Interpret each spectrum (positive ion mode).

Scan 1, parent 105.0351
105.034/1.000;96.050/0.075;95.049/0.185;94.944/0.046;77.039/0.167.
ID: Best ion formula, uncertain: C7H5O+. Retention 11.7 min.

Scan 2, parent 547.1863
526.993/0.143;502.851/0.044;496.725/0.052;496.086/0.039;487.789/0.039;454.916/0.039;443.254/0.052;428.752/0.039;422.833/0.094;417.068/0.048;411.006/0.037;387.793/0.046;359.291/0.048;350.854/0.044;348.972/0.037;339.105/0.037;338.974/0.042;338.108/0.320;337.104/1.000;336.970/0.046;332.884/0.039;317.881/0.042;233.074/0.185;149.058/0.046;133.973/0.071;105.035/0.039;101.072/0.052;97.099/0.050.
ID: Best ion formula, uncertain: C30H31N2O6S+. A better scan would help confirm this. Confidence 0.68. Retention 11.8 min.
Possible structures for C30H30N2O6S [M+H]+ (probability): 0.14 CCOC(Cc1ccc(OCc2ccc(Sc3ccc(-c4cc(C(=O)NC)no4)cc3)cc2C)cc1)C(=O)O | 0.86 none of these
Peak formulas, by exact mass: 337.104: C24H17S+ | 233.074: C12H13N2OS+ | 133.973: C2NO6+

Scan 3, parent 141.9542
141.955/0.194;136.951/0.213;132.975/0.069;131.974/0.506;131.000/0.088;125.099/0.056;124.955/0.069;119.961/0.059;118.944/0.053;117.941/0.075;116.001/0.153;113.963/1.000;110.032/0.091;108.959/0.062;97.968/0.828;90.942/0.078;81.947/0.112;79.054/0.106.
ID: Reads as inorganic or metal-containing ion. Confidence 0.80. Retention 11.8 min.

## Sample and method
Source: Homo sapiens
Instrument: maXis
Run details: material: feces
Study: Danone fermentation study
